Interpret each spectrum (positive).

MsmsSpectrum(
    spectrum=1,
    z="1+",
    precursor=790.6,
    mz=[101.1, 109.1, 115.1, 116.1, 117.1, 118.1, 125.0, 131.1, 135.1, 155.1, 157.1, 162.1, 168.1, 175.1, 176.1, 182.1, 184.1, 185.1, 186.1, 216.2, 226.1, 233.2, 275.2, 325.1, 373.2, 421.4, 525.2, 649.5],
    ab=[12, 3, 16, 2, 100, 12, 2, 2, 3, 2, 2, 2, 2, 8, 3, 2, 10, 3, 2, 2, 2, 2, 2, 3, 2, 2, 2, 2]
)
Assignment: [M+NH4]+ of C39H80O14; best candidate, uncertain: CC(O)COC(C)COC(C)COC(C)COC(C)COC(C)COC(C)COC(C)COC(C)COC(C)COC(C)COC(C)COC(C)CO. Likely class: Organooxygen compounds. RT 35.0 min.
Candidates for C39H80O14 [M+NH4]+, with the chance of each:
CC(O)COC(C)COC(C)COC(C)COC(C)COC(C)COC(C)COC(C)COC(C)COC(C)COC(C)COC(C)COC(C)CO, p=0.69
other, p=0.31

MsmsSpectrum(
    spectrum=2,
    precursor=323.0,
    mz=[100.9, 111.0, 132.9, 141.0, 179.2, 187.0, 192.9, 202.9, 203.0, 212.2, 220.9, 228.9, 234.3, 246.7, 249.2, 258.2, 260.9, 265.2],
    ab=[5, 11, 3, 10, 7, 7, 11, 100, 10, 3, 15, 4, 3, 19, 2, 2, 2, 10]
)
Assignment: Reads as inorganic or metal-containing ion. RT 38.9 min.

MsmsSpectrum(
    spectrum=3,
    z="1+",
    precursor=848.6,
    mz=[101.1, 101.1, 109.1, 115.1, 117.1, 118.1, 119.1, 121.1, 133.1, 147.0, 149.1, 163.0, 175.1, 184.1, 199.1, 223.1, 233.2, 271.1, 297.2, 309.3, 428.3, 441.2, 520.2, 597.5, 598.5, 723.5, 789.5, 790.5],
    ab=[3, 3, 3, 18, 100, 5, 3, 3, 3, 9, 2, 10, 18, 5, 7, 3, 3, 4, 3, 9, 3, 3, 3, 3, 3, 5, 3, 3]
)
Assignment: Likely CC(O)COC(C)COC(C)COC(C)COC(C)COC(C)COC(C)COC(C)COC(C)COC(C)COC(C)COC(C)COC(C)COC(C)CO (C42H86O15, [M+NH4]+). RT 35.4 min.
Candidates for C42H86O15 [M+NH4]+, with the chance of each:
CC(O)COC(C)COC(C)COC(C)COC(C)COC(C)COC(C)COC(C)COC(C)COC(C)COC(C)COC(C)COC(C)COC(C)CO, p=0.71
other, p=0.29

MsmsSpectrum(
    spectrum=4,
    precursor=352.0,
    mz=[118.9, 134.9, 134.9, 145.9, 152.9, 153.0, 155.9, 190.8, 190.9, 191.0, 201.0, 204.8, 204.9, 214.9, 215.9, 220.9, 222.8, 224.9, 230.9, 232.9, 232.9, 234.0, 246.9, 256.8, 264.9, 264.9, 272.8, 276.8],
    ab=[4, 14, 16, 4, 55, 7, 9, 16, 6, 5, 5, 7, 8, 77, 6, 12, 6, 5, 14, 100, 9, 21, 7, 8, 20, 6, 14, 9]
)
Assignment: Reads as inorganic or metal-containing ion. RT 39.6 min.

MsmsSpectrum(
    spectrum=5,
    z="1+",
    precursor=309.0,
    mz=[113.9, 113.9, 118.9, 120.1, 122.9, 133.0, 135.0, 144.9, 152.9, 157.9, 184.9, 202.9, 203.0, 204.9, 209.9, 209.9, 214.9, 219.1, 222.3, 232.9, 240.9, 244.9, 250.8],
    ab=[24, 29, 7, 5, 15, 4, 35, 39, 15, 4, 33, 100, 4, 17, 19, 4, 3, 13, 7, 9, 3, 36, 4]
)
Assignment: Reads as inorganic or metal-containing ion. RT 38.8 min.

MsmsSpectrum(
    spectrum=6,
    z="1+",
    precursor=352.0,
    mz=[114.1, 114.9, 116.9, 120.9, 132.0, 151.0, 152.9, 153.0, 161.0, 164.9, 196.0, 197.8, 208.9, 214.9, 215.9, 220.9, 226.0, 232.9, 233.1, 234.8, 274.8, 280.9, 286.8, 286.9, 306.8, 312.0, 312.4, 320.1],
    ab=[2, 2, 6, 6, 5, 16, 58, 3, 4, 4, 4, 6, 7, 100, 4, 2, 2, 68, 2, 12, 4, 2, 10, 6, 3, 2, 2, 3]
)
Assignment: Reads as inorganic or metal-containing ion. RT 40.8 min.

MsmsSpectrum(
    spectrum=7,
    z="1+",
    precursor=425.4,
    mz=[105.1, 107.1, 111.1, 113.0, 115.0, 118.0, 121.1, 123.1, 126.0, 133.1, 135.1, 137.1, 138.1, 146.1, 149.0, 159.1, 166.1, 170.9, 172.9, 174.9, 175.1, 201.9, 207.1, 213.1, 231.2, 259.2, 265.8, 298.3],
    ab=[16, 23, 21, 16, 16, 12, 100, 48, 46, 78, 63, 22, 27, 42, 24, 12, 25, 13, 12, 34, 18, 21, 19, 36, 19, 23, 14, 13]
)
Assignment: Tentative composition C30H49O+. A better scan would help confirm this. RT 38.2 min.

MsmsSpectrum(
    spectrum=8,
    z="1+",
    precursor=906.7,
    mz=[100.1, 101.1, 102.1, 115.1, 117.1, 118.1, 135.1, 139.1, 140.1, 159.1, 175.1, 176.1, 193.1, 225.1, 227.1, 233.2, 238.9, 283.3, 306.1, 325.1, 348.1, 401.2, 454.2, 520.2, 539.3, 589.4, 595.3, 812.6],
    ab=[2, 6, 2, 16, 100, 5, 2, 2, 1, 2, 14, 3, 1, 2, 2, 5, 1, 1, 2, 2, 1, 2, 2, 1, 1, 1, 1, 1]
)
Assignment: Likely CC(O)COC(C)COC(C)COC(C)COC(C)COC(C)COC(C)COC(C)COC(C)COC(C)COC(C)COC(C)COC(C)COC(C)COC(C)CO (C45H92O16, [M+NH4]+). Likely class: Organooxygen compounds. RT 35.6 min.
Candidates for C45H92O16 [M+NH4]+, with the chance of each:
CC(O)COC(C)COC(C)COC(C)COC(C)COC(C)COC(C)COC(C)COC(C)COC(C)COC(C)COC(C)COC(C)COC(C)COC(C)CO, p=0.74
other, p=0.26

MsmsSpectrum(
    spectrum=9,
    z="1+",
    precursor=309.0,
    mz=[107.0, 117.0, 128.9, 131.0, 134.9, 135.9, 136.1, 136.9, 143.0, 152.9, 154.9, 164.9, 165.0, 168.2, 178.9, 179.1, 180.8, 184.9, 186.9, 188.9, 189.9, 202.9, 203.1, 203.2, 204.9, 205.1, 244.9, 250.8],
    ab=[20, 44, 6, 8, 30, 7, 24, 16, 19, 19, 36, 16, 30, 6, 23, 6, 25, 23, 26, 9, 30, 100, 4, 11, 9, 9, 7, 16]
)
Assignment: Reads as inorganic or metal-containing ion. RT 38.8 min.

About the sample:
Sample origin: Homo sapiens
Mass spectrometer: 6530 QTOF
Sample metadata: time: 3 h
Title: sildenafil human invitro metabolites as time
Keywords: sildenafil, metabolism
